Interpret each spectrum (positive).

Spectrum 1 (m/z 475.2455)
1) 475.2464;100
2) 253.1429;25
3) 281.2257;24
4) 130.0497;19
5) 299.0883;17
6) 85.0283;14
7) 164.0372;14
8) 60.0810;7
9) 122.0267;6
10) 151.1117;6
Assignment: By mass alone: 151.1117 C10H15O+, 130.0497 C5H8NO3+, 85.0283 C4H5O2+, 60.0810 C3H10N+. Ranked ion formulas (unconfirmed): C22H39N2O7S+ (90% of fragment height). Eluted at 11.1 min.

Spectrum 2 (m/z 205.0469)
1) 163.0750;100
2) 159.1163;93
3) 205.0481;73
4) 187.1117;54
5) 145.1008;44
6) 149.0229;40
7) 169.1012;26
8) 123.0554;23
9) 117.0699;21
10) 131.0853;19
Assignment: Best ion formula, uncertain: C9H10NaO4+. Another ion of the same compound would help confirm this. Eluted at 11.2 min.

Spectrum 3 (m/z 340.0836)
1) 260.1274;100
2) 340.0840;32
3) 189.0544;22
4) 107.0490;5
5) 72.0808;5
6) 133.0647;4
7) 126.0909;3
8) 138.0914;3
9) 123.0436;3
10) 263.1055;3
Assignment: C15H18NO6S+; most likely C15H17NO6S as [M+H]+. No structure assigned. Likely class: Organic sulfuric acids and derivatives. Eluted at 11.2 min.
Peaks:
  340.0840 = C15H18NO6S+ precursor
  260.1274 = C15H18NO3+ (loss of SO3)
  189.0544 = C11H9O3+
  133.0647 = C9H9O+
  107.0490 = C7H7O+
  72.0808 = C4H10N+
Ranked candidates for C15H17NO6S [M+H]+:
  O=C(C=CC=Cc1ccc(OS(=O)(=O)O)c(O)c1)N1CCCC1 (in silico): 0.05
  O=C(C=CC=Cc1ccc(O)c(OS(=O)(=O)O)c1)N1CCCC1 (in silico): 0.05
  not listed: 0.90

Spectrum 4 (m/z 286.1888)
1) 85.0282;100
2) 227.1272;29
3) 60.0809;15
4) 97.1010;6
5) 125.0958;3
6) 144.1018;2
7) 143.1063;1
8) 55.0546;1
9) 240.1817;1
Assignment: By mass alone: 97.1010 C7H13+, 85.0282 C4H5O2+, 60.0809 C3H10N+. Eluted at 11.2 min.

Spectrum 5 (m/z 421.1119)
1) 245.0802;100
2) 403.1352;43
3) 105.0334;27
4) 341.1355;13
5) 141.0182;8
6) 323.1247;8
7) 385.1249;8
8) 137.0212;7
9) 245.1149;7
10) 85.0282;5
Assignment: C20H21O10+; most likely C20H20O10 as [M+H]+. No structure assigned. Eluted at 11.3 min.
Peaks:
  245.0802 = C14H13O4+
  141.0182 = C6H5O4+
  105.0334 = C7H5O+
  85.0282 = C4H5O2+

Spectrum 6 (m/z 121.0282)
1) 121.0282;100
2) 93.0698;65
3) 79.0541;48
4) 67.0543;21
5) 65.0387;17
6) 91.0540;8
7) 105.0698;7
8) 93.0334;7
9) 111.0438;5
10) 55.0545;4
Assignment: Ion formula C7H5O2+; adduct and structure open. Eluted at 11.3 min.

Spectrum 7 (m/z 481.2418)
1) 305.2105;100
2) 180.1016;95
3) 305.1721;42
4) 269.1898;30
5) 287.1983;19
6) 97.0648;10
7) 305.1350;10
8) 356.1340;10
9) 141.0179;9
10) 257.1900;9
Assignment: C25H37O9+; most likely C25H36O9 as [M+H]+. No structure assigned. Eluted at 11.4 min.

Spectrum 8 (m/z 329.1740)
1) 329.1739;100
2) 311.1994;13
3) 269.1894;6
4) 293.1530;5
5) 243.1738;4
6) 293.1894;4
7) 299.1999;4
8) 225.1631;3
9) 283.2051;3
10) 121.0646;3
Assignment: Ion formula C20H25O4+; adduct and structure open. Eluted at 11.5 min.
Peaks:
  329.1739 = C20H25O4+ precursor
  293.1530 = C20H21O2+ (loss of 2 H2O)
  243.1738 = C17H23O+ (loss of C3H2O3)
  225.1631 = C17H21+
  121.0646 = C8H9O+

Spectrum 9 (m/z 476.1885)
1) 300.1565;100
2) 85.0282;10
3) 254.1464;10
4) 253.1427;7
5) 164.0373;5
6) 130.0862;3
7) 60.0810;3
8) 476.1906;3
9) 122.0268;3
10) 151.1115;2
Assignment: Mass differences fit C6H8O6 to 300.1565. By mass alone: 85.0282 C4H5O2+. Eluted at 11.5 min.

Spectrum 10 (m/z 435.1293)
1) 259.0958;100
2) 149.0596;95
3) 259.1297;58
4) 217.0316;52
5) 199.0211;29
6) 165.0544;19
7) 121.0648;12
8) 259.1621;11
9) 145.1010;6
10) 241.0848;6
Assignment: By mass alone: 145.1010 C11H13+, 121.0648 C8H9O+. Eluted at 11.5 min.

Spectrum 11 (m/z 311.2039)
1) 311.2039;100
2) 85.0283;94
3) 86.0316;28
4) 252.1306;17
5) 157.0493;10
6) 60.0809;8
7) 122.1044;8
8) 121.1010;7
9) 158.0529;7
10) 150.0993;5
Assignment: Best ion formula, uncertain: C17H28NO4+. The selected precursor is its M+1 isotope peak. Eluted at 11.6 min.

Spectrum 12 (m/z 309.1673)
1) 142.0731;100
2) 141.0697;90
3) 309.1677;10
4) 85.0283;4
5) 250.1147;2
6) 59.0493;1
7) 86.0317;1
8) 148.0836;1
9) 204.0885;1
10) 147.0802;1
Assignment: By mass alone: 141.0697 C11H9+. Eluted at 11.6 min.

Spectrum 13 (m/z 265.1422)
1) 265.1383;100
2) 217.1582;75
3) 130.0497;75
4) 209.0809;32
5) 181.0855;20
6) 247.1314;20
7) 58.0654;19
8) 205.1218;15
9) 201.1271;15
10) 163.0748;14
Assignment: Mass differences fit H2O to 247.1314, C4H8 to 209.0809, C2H4O2 to 205.1218, CH2O2 + H2O to 201.1271. By mass alone: 58.0654 C3H8N+. Eluted at 11.7 min.

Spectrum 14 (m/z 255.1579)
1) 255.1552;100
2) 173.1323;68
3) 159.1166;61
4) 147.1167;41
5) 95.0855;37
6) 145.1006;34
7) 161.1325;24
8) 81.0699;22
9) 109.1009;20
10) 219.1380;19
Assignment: Best ion formula, uncertain: C14H23O4+. Eluted at 11.7 min.
Peaks:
  219.1380 = C14H19O2+ (loss of 2 H2O)
  173.1323 = C13H17+ (loss of CH6O4)
  161.1325 = C12H17+ (loss of C2H6O4)
  159.1166 = C12H15+ (loss of C2H8O4)
  147.1167 = C11H15+
  145.1006 = C11H13+
  109.1009 = C8H13+
  95.0855 = C7H11+
  81.0699 = C6H9+

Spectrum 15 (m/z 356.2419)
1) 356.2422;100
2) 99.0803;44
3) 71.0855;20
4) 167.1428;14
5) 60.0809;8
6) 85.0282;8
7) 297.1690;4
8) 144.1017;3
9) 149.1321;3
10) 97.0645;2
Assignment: A weak lead: CAR 12:2;O, C19H33NO5, [M+H]+. Eluted at 11.8 min.
Peaks:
  356.2422 = C19H34NO5+ precursor
  297.1690 = C16H25O5+ (loss of C3H9N)
  167.1428 = C11H19O+
  149.1321 = C11H17+
  144.1017 = C7H14NO2+
  99.0803 = C6H11O+
  97.0645 = C6H9O+
  85.0282 = C4H5O2+
  71.0855 = C5H11+
  60.0809 = C3H10N+

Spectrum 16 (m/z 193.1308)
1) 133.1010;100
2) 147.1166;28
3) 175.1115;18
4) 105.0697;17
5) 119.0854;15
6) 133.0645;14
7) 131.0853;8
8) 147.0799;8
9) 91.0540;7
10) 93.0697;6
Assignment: Ion formula C9H18N2NaO+; adduct and structure open. Another ion of the same compound would help confirm this. Some main peaks are unassigned, so the spectrum may be mixed. Eluted at 11.9 min.

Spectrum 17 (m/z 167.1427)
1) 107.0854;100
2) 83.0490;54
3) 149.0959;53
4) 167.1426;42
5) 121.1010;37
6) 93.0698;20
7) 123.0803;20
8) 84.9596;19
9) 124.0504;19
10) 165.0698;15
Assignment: C11H19O+; most likely C11H18O as [M+H]+. No structure assigned. Eluted at 11.9 min.
Peaks:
  167.1426 = C11H19O+ precursor
  123.0803 = C8H11O+ (loss of C3H8)
  121.1010 = C9H13+ (loss of C2H6O)
  107.0854 = C8H11+ (loss of C3H8O)
  93.0698 = C7H9+ (loss of C4H10O)
  83.0490 = C5H7O+ (loss of C6H12)
Ranked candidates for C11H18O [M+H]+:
  Nopol, CC1(C)C2CC=C(CCO)C1C2: 0.11
  not listed: 0.89

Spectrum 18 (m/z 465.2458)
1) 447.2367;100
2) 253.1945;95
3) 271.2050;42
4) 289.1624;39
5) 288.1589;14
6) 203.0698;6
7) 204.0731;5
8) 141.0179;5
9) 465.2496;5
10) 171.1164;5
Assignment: Best ion formula, uncertain: C25H37O8+. Eluted at 12.0 min.
Peaks:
  465.2496 = C25H37O8+ precursor
  447.2367 = C25H35O7+ (loss of H2O)
  271.2050 = C19H27O+
  253.1945 = C19H25+
  203.0698 = C12H11O3+
  171.1164 = C13H15+
  141.0179 = C6H5O4+

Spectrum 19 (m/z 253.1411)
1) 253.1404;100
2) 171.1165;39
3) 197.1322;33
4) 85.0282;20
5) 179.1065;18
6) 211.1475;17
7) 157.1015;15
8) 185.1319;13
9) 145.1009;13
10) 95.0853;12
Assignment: By mass alone: 145.1009 C11H13+, 95.0853 C7H11+, 85.0282 C4H5O2+. Eluted at 12.0 min.

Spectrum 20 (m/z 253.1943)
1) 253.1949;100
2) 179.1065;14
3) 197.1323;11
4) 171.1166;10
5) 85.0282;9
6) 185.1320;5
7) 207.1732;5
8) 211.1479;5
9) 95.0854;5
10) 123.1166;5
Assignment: Ion formula C19H25+; adduct and structure open. A better scan would help confirm this. Eluted at 12.0 min.
Peaks:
  253.1949 = C19H25+ precursor
  211.1479 = C16H19+ (loss of C3H6)
  197.1323 = C15H17+ (loss of C4H8)
  185.1320 = C14H17+ (loss of C5H8)
  171.1166 = C13H15+ (loss of C6H10)
  123.1166 = C9H15+
  95.0854 = C7H11+

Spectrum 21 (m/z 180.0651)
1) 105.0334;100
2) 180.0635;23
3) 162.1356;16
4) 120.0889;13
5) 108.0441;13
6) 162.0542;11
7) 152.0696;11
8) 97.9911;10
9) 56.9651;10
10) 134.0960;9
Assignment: C9H10NO3+; most likely C9H9NO3 as [M+H]+. No structure assigned. A better scan would help confirm this. Eluted at 12.1 min.
Peaks:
  180.0635 = C9H10NO3+ precursor
  162.0542 = C9H8NO2+ (loss of H2O)
  152.0696 = C8H10NO2+ (loss of CO)
  108.0441 = C6H6NO+ (loss of C3H4O2)
  105.0334 = C7H5O+ (loss of C2H5NO2)
Ranked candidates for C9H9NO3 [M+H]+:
  Hippuric acid, O=C(O)CNC(=O)c1ccccc1: 0.35
  Erbstatin, O=CNC=Cc1cc(O)ccc1O: 0.04
  not listed: 0.61

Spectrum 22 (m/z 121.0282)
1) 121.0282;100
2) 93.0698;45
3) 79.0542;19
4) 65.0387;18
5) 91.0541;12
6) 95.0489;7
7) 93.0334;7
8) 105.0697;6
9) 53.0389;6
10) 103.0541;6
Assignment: Ion formula C7H5O2+; adduct and structure open. Eluted at 12.1 min.

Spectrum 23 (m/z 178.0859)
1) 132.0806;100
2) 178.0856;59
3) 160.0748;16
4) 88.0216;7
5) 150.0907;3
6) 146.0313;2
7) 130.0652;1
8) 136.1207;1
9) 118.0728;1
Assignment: C10H12NO2+; most likely C10H11NO2 as [M+H]+. No structure assigned. Eluted at 12.1 min.
Peaks:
  178.0856 = C10H12NO2+ precursor
  160.0748 = C10H10NO+ (loss of H2O)
  132.0806 = C9H10N+ (loss of CH2O2)

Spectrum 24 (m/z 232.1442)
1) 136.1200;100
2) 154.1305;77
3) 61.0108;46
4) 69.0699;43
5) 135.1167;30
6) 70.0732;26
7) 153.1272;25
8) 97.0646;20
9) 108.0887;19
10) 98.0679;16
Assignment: Ion formula C12H23O2S+; adduct and structure open. The selected precursor is its M+1 isotope peak. Eluted at 12.3 min.

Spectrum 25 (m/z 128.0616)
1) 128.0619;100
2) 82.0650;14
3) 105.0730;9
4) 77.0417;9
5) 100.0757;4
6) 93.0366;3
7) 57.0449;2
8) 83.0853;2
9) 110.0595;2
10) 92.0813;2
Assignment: No confident match or formula. Eluted at 12.3 min.

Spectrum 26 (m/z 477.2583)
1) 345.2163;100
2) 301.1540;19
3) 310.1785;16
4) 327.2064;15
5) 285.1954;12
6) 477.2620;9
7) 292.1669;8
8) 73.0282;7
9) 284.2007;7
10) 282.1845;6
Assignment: C25H37N2O7+; most likely C25H36N2O7 as [M+H]+. No structure assigned. Eluted at 12.4 min.
Peaks:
  477.2620 = C25H37N2O7+ precursor
  345.2163 = C20H29N2O3+
  327.2064 = C20H27N2O2+
  301.1540 = C17H21N2O3+
  285.1954 = C18H25N2O+
  284.2007 = C19H26NO+
  282.1845 = C19H24NO+
  73.0282 = C3H5O2+

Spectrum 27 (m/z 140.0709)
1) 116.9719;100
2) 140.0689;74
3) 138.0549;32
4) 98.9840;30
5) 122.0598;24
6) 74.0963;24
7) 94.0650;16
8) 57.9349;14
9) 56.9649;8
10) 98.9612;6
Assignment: Ion formula C7H10NO2+; adduct and structure open. Some main peaks are unassigned, so the spectrum may be mixed. Eluted at 12.4 min.

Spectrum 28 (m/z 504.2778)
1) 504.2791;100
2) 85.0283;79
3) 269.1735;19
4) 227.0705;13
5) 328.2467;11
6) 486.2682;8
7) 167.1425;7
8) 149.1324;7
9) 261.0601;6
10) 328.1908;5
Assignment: Best ion formula, uncertain: C24H42NO10+. Eluted at 12.4 min.
Peaks:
  504.2791 = C24H42NO10+ precursor
  486.2682 = C24H40NO9+ (loss of H2O)
  328.2467 = C18H34NO4+
  269.1735 = C15H25O4+
  261.0601 = C10H13O8+
  227.0705 = C14H11O3+
  167.1425 = C11H19O+
  149.1324 = C11H17+
  85.0283 = C4H5O2+

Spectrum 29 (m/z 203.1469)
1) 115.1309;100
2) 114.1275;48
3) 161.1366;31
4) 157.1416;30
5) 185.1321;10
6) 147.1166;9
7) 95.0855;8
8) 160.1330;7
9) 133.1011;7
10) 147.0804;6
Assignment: Ion formula C10H20NO3+; adduct and structure open. The selected precursor is its M+1 isotope peak. Eluted at 12.5 min.

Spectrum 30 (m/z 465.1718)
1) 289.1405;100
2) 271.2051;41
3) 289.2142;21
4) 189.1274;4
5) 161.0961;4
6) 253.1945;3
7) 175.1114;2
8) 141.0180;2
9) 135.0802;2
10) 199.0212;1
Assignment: C21H30NaO10+; most likely C21H30O10 as [M+Na]+. No structure assigned. Eluted at 12.5 min.
Peaks:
  289.1405 = C15H22NaO4+
  189.1274 = C13H17O+

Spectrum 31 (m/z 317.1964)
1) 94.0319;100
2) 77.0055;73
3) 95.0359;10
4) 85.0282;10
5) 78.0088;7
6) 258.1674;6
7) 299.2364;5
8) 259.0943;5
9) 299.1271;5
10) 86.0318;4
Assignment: Best ion formula, uncertain: C16H30NO3S+. The selected precursor is its M+1 isotope peak. Eluted at 12.6 min.

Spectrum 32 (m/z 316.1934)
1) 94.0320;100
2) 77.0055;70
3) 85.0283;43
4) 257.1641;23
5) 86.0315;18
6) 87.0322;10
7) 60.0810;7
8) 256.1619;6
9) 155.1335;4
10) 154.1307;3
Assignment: Best ion formula, uncertain: C16H30NO3S+. A better scan would help confirm this. Eluted at 12.7 min.
Peaks:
  94.0320 = C2H8NOS+
  85.0283 = C4H5O2+
  77.0055 = C2H5OS+
  60.0810 = C3H10N+

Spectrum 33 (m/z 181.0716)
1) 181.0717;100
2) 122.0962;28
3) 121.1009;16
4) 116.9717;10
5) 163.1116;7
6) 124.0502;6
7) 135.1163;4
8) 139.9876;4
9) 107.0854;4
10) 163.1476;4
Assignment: Best ion formula, uncertain: C7H9N4O2+. The call may need more than this one scan. Eluted at 12.7 min.

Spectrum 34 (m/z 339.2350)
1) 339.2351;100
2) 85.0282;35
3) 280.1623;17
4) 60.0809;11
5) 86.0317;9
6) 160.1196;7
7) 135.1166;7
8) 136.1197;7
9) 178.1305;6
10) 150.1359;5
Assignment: Best ion formula, uncertain: C19H32NO4+. The selected precursor is its M+1 isotope peak. Eluted at 12.7 min.

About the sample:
Organism or sample type: Homo sapiens
Preparation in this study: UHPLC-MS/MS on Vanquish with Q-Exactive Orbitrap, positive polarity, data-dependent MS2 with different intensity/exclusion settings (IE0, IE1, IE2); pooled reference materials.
Material: urine
Method: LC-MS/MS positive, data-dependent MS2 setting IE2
Treatment: nonsmokers
Study: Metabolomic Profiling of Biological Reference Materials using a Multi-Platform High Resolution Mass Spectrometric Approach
